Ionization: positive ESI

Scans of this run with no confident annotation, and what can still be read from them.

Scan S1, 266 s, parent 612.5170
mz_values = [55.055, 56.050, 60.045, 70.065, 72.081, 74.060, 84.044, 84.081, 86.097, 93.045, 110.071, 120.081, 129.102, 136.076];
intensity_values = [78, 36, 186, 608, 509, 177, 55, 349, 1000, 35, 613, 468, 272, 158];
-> Low-mass fragments fit 136.076 C8H10NO+, 129.102 C6H13N2O+, 120.081 C8H10N+, 110.071 C5H8N3+, 86.097 C5H12N+, 84.081 C5H10N+, 84.044 C4H6NO+, 74.060 C3H8NO+, 72.081 C4H10N+, 70.065 C4H8N+, 60.045 C2H6NO+, 55.055 C4H7+. Commonly read as 136.076 (tyrosine immonium), 120.081 (phenylalanine immonium), 110.071 (histidine immonium), though other structures fit.

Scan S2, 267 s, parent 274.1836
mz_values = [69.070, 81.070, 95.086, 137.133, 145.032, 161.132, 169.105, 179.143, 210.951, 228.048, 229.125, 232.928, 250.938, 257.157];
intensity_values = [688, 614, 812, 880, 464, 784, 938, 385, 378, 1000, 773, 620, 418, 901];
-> Ion formula C14H28NO2S+; adduct and structure open. Estimated probability 0.93.
Peak assignments: 69.070 C5H9+ | 81.070 C6H9+ | 95.086 C7H11+ | 137.133 C10H17+ | 145.032 C6H9O2S+ | 161.132 C12H17+ | 169.105 C10H17S+ | 179.143 C12H19O+ loss of C2H9NOS | 229.125 C12H21O2S+ loss of C2H7N | 257.157 C14H25O2S+ loss of NH3

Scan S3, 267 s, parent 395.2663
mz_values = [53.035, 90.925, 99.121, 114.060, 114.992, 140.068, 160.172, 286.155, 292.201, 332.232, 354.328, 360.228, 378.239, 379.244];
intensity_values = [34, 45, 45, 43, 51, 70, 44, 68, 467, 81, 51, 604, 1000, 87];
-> C20H35N4O4+; most likely C20H31N3O4 as [M+NH4]+. No structure assigned. Likely class: Benzene and substituted derivatives. Estimated probability 0.88.
Peak assignments: 292.201 C16H26N3O2+ | 332.232 C19H30N3O2+ loss of CH5NO2 | 360.228 C20H30N3O3+ loss of H2O + NH3 | 378.239 C20H32N3O4+ loss of NH3

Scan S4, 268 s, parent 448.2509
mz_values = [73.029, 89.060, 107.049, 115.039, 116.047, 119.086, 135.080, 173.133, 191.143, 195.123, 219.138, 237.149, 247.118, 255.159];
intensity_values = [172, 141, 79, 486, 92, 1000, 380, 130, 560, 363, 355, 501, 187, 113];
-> Candidate ion formulas, none certain: C19H39NNaO9+, score 0.09. Low-mass fragments fit 173.133 C13H17+, 135.080 C9H11O+, 119.086 C9H11+, 115.039 C5H7O3+, 107.049 C7H7O+, 89.060 C4H9O2+, 73.029 C3H5O2+.

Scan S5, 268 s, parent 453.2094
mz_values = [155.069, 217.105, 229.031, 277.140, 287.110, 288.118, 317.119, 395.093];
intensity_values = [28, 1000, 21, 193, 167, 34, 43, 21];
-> Best ion formula, uncertain: C21H34NaO9+. This ion alone may not settle the call. Estimated probability 0.56.
Peak assignments: 217.105 C8H18NaO5+ | 277.140 C14H22NaO4+ | 287.110 C11H20NaO7+

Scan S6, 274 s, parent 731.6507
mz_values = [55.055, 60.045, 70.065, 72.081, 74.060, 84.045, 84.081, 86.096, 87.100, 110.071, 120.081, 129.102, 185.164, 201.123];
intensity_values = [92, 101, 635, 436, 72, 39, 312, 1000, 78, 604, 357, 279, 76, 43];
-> Low-mass fragments fit 129.102 C6H13N2O+, 120.081 C8H10N+, 110.071 C5H8N3+, 86.096 C5H12N+, 84.081 C5H10N+, 74.060 C3H8NO+, 72.081 C4H10N+, 70.065 C4H8N+, 60.045 C2H6NO+, 55.055 C4H7+. Commonly read as 120.081 (phenylalanine immonium), 110.071 (histidine immonium), 86.096 (leucine or isoleucine immonium), though other structures fit.

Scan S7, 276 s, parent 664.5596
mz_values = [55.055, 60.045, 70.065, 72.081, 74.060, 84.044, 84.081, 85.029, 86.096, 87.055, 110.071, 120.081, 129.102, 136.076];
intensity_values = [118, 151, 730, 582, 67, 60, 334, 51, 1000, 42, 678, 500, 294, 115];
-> Low-mass fragments fit 136.076 C8H10NO+, 129.102 C6H13N2O+, 120.081 C8H10N+, 110.071 C5H8N3+, 86.096 C5H12N+, 85.029 C4H5O2+, 84.081 C5H10N+, 84.044 C4H6NO+, 74.060 C3H8NO+, 72.081 C4H10N+, 70.065 C4H8N+, 60.045 C2H6NO+, 55.055 C4H7+. Commonly read as 120.081 (phenylalanine immonium), 110.071 (histidine immonium), 86.096 (leucine or isoleucine immonium), though other structures fit.

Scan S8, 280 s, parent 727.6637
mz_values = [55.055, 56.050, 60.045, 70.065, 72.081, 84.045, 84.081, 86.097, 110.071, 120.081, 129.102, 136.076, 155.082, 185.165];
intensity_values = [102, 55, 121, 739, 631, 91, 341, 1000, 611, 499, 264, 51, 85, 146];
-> Low-mass fragments fit 155.082 C7H11N2O2+, 136.076 C8H10NO+, 129.102 C6H13N2O+, 120.081 C8H10N+, 110.071 C5H8N3+, 86.097 C5H12N+, 84.081 C5H10N+, 84.045 C4H6NO+, 72.081 C4H10N+, 70.065 C4H8N+, 60.045 C2H6NO+, 56.050 C3H6N+, 55.055 C4H7+. Commonly read as 120.081 (phenylalanine immonium), 110.071 (histidine immonium), 86.097 (leucine or isoleucine immonium), though other structures fit.

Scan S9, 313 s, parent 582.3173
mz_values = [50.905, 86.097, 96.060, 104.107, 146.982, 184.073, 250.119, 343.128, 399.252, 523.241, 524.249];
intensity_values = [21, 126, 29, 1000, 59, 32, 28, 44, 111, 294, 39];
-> A weak lead: PC 20:3, C28H50NO8P, [M+Na]+. Estimated probability 0.58.
Peak assignments: 86.097 C5H12N+ | 104.107 C5H14NO+ | 146.982 C2H5NaO4P+ | 343.128 C14H25NaO6P+

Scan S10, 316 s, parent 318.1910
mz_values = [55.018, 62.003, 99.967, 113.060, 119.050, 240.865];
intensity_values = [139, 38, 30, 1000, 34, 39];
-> Best ion formula, uncertain: C15H28NO6+. Estimated probability 0.84.
Peak assignments: 55.018 C3H3O+ | 113.060 C6H9O2+

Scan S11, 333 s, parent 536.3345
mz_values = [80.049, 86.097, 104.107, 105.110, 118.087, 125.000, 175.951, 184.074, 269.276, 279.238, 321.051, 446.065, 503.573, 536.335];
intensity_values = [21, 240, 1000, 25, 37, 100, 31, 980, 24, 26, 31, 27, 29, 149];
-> A weak lead: LPC 18:2;O, C26H50NO8P, [M+H]+. Estimated probability 0.94.
Peak assignments: 86.097 C5H12N+ | 104.107 C5H14NO+ | 125.000 C2H6O4P+ | 184.074 C5H15NO4P+ | 536.335 C26H51NO8P+ (precursor)

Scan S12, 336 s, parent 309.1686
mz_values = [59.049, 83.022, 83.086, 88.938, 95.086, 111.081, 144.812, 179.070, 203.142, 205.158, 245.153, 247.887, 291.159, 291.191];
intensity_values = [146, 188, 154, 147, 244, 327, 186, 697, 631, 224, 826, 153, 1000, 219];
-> Candidate ion formulas, none certain: C17H25O5+, score 0.84; C16H22N4NaO+, score 0.08. If right, neutral C17H24O5, [M+H]+. If C17H25O5+: main product ions: 291.159 C17H23O4+, 245.153 C16H21O2+, 205.158 C14H21O+, 179.070 C10H11O3+, 111.081 C7H11O+, 95.086 C7H11+, 83.086 C6H11+, 59.049 C3H7O+. Precursor loses H2O to 291.159, CH2O2 + H2O to 245.153.

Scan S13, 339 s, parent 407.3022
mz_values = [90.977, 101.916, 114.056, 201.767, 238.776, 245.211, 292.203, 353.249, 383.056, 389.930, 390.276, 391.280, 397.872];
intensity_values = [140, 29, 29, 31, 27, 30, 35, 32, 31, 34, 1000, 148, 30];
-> Candidate ion formulas, none certain: C22H39N4O3+, score 0.80. If right, neutral C22H38N4O3, [M+H]+. Precursor loses NH3 to 390.276.

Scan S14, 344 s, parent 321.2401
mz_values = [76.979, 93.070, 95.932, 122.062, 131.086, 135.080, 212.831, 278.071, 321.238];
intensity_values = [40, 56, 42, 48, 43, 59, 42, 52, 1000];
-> Ion formula C18H34NaO3+; adduct and structure open. This ion alone may not settle the call.

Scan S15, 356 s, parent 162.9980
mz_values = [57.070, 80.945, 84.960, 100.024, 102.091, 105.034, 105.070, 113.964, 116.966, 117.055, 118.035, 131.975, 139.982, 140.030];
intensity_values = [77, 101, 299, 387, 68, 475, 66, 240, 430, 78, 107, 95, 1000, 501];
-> Reads as inorganic or metal-containing ion. This scan alone may not settle the call. Estimated probability 0.78.

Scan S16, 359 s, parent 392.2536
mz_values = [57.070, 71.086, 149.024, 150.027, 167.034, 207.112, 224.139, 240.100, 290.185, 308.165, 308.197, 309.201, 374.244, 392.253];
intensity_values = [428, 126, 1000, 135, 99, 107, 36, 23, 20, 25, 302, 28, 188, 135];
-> C21H34N3O4+; most likely C21H33N3O4 as [M+H]+. No structure assigned. Estimated probability 0.86.
Peak assignments: 57.070 C4H9+ | 71.086 C5H11+ | 149.024 C8H5O3+ | 167.034 C8H7O4+ | 308.197 C16H26N3O3+ loss of C5H8O | 374.244 C21H32N3O3+ loss of H2O | 392.253 C21H34N3O4+ (precursor)
Chance of each structure for C21H33N3O4 [M+H]+: CC(C)(C)C(=O)Nc1cc(NC(=O)C(C)(C)C)c(O)c(NC(=O)C(C)(C)C)c1 (in silico) (19%) | something else (81%)

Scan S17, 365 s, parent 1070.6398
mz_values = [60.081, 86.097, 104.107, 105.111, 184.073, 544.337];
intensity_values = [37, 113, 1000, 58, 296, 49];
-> Low-mass fragments fit 104.107 C5H14NO+, 86.097 C5H12N+. Commonly read as 104.107 (choline), though other structures fit.

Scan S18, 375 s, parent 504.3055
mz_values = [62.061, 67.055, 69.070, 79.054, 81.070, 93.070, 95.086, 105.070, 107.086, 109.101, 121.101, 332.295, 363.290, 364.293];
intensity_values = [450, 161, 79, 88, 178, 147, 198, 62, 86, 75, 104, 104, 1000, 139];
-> A weak lead: LPE 20:3, C25H46NO7P, [M+H]+. Estimated probability 0.56.
Peak assignments: 62.061 C2H8NO+ | 67.055 C5H7+ | 69.070 C5H9+ | 79.054 C6H7+ | 81.070 C6H9+ | 93.070 C7H9+ | 95.086 C7H11+ | 105.070 C8H9+ | 107.086 C8H11+ | 109.101 C8H13+ | 121.101 C9H13+ | 332.295 C22H38NO+ | 363.290 C23H39O3+

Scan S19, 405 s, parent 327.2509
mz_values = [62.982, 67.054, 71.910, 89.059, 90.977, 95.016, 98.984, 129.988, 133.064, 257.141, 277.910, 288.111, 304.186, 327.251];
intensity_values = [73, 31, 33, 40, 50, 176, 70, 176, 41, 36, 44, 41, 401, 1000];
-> Ion formula C17H36NaO4+; adduct and structure open. This ion alone may not settle the call.

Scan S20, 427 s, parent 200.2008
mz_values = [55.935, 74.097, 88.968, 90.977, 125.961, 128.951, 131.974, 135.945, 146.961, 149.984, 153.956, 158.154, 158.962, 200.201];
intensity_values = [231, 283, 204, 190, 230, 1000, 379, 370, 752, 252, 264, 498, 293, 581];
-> Best ion formula, uncertain: C12H26NO+. This scan alone may not settle the call. Some main peaks are unassigned, so the spectrum may be mixed.

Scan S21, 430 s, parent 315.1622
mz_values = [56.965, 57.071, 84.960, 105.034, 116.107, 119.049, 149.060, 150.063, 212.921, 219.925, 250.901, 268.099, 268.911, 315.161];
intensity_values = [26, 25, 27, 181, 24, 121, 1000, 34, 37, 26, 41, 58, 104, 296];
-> Candidate ion formulas, none certain: C16H27O4S+, score 0.17.

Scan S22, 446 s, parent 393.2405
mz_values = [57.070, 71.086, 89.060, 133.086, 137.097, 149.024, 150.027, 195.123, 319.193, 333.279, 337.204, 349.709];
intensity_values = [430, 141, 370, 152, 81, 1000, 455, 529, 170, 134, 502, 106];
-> Ion formula C21H38KO4+; adduct and structure open. This ion alone may not settle the call.

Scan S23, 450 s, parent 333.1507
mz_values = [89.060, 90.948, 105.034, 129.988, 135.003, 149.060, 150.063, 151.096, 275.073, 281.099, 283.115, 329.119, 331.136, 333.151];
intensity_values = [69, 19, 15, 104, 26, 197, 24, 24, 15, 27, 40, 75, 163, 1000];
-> Candidate ion formulas, none certain: C19H25O3S+, score 0.09. Low-mass fragments fit 89.060 C4H9O2+. Commonly read as 89.060 (polyethylene glycol unit), though other structures fit.

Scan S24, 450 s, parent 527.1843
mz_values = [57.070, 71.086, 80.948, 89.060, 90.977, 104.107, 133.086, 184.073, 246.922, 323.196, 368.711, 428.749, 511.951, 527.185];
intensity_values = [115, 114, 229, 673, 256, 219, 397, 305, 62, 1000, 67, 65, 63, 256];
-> Low-mass fragments fit 133.086 C6H13O3+, 104.107 C5H14NO+, 89.060 C4H9O2+, 71.086 C5H11+, 57.070 C4H9+. Commonly read as 133.086 (polyethylene glycol unit), 104.107 (choline), 89.060 (polyethylene glycol unit), though other structures fit.

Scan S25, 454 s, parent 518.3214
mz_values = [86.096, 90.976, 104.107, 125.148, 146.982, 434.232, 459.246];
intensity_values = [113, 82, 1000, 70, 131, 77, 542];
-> Likely the lipid LPC 16:0 (C24H50NO7P, [M+Na]+). Estimated probability 0.72.
Peak assignments: 86.096 C5H12N+ | 104.107 C5H14NO+ | 146.982 C2H5NaO4P+

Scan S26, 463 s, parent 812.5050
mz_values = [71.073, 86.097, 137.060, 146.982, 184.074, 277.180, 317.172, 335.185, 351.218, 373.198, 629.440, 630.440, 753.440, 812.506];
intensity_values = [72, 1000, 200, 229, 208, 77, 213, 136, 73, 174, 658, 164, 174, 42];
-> Best ion formula, uncertain: C41H76NNaO11P+. Likely class: Glycerophospholipids. Estimated probability 0.77.
Peak assignments: 86.097 C5H12N+ | 137.060 C8H9O2+ | 146.982 C2H5NaO4P+ | 277.180 C17H25O3+ | 335.185 C19H27O5+ | 351.218 C20H31O5+ | 812.506 C41H76NNaO11P+ (precursor)
Chance of each structure for C41H77NO11P [M+Na]+: CCCCCCCCCCCCCCCC(=O)OCC(COP(=O)(O)OCC[N+](C)(C)C)OC(=O)CCCCCCCC(C=CC=O)OC1CCCCO1 (44%) | something else (56%)

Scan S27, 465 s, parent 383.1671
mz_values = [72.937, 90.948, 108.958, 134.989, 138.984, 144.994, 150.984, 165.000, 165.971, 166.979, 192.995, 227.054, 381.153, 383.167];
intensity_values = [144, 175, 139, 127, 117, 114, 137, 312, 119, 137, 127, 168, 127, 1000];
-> Probably not a sample metabolite as such: iron adduct ion, FeC14H35N2O4S+. Estimated probability 0.58.

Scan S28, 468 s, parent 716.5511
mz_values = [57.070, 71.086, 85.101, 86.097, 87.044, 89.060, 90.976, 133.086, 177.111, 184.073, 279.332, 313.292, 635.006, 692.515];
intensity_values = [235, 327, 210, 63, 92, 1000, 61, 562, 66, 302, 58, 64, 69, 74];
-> Low-mass fragments fit 133.086 C6H13O3+, 89.060 C4H9O2+, 87.044 C4H7O2+, 86.097 C5H12N+, 85.101 C6H13+, 71.086 C5H11+, 57.070 C4H9+. Commonly read as 133.086 (polyethylene glycol unit), 89.060 (polyethylene glycol unit), though other structures fit.

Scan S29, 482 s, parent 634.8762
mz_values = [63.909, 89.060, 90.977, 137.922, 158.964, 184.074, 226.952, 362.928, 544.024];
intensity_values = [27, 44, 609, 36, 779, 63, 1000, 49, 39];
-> Reads as inorganic or metal-containing ion. Estimated probability 0.80.
